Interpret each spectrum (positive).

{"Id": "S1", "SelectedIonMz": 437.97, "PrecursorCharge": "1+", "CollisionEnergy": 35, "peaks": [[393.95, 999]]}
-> Reads as inorganic or metal-containing ion. A better scan would help confirm this. Eluted at 13.8 min.

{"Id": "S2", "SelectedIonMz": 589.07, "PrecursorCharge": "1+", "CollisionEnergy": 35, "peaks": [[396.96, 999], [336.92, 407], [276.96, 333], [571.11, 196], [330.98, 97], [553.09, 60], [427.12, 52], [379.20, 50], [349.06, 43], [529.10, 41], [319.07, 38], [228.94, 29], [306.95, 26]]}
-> Reads as inorganic or metal-containing ion. Eluted at 14.2 min.

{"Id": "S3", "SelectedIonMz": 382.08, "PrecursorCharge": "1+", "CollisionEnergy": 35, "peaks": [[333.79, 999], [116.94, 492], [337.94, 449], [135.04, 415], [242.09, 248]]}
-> Reads as inorganic or metal-containing ion. Eluted at 15.6 min.

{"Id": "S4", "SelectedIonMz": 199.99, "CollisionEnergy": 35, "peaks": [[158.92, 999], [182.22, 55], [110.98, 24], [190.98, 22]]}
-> Reads as inorganic or metal-containing ion. Eluted at 21.8 min.

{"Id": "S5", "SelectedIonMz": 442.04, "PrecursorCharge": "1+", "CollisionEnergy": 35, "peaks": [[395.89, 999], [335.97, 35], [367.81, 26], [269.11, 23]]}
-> Reads as inorganic or metal-containing ion. Eluted at 21.8 min.

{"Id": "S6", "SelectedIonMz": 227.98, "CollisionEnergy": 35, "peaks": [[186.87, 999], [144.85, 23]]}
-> Reads as inorganic or metal-containing ion. Eluted at 21.9 min.

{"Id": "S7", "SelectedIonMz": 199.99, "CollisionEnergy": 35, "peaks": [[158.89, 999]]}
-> Reads as inorganic or metal-containing ion. The spectrum may be mixed. Eluted at 22.2 min.

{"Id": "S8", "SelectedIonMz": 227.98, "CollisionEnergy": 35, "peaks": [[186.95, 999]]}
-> Reads as inorganic or metal-containing ion. Eluted at 22.2 min.

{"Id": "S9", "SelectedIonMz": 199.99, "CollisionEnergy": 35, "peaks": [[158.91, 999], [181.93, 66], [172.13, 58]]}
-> Reads as inorganic or metal-containing ion. The spectrum may be mixed. Eluted at 23.8 min.

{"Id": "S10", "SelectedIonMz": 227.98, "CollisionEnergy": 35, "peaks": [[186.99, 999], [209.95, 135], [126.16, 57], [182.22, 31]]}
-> Reads as inorganic or metal-containing ion. Eluted at 24.0 min.

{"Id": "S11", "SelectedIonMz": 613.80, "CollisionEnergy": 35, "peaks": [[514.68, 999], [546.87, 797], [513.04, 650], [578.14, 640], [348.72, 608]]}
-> Reads as inorganic or metal-containing ion. Eluted at 24.6 min.

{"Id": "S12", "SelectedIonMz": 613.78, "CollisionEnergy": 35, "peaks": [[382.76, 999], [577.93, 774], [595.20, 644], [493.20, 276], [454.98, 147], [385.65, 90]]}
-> Reads as inorganic or metal-containing ion. Eluted at 25.1 min.

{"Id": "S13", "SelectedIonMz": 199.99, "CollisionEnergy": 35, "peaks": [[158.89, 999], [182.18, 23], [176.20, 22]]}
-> Reads as inorganic or metal-containing ion. The spectrum may be mixed. Eluted at 25.4 min.

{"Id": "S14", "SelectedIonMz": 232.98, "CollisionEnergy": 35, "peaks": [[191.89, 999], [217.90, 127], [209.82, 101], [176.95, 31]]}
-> Reads as inorganic or metal-containing ion. Eluted at 25.5 min.

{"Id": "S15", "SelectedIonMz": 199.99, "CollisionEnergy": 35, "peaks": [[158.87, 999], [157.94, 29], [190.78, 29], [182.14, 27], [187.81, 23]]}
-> Reads as inorganic or metal-containing ion. The spectrum may be mixed. Eluted at 25.9 min.

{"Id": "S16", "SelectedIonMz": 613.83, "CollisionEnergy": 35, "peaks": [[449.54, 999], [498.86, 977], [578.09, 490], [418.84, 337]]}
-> Reads as inorganic or metal-containing ion. The spectrum may be mixed. Eluted at 26.8 min.

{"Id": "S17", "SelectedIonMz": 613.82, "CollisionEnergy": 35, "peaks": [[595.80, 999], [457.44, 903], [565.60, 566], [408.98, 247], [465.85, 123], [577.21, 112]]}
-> Reads as inorganic or metal-containing ion. The spectrum may be mixed. Eluted at 28.5 min.

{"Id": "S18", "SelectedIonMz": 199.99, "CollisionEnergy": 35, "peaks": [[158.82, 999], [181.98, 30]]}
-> Reads as inorganic or metal-containing ion. The spectrum may be mixed. Eluted at 28.7 min.

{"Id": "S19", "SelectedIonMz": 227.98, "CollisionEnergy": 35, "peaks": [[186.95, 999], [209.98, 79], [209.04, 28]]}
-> Reads as inorganic or metal-containing ion. Eluted at 28.8 min.

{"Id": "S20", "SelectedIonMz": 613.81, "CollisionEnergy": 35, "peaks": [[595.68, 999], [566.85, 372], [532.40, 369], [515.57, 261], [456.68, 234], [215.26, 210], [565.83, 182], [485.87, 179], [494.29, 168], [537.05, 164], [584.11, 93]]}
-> Reads as inorganic or metal-containing ion. Eluted at 28.8 min.

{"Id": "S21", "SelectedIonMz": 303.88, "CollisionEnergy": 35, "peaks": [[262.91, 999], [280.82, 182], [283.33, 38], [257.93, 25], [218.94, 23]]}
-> Reads as inorganic or metal-containing ion. Eluted at 29.1 min.

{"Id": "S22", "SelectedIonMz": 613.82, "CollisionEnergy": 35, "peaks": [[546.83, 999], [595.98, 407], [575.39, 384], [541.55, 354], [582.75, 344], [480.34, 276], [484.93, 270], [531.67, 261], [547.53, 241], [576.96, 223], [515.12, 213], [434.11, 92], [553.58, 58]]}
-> Reads as inorganic or metal-containing ion. The spectrum may be mixed. Eluted at 29.1 min.

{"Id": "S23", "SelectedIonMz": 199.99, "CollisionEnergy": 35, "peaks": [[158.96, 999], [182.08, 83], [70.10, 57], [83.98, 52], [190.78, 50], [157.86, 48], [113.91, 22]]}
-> Reads as inorganic or metal-containing ion. The spectrum may be mixed. Eluted at 29.1 min.

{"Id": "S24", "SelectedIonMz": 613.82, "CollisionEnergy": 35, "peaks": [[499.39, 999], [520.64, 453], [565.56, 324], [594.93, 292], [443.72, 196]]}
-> Reads as inorganic or metal-containing ion. Eluted at 30.9 min.

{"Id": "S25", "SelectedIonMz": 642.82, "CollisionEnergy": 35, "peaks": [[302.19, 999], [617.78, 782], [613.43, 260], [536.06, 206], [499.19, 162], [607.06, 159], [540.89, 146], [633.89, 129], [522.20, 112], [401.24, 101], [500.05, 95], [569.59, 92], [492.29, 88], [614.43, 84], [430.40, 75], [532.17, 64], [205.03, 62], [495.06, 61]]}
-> Reads as multiply charged ion. Another ion of the same compound would help confirm this. The spectrum may be mixed. Eluted at 36.2 min.

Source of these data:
Listed for the study as a whole: food metagenome, blank sample
Acquired on: LTQ-FT (Thermo Fisher Scientific)
Run details: food: Liquid milk; organism: food metagenome
Study: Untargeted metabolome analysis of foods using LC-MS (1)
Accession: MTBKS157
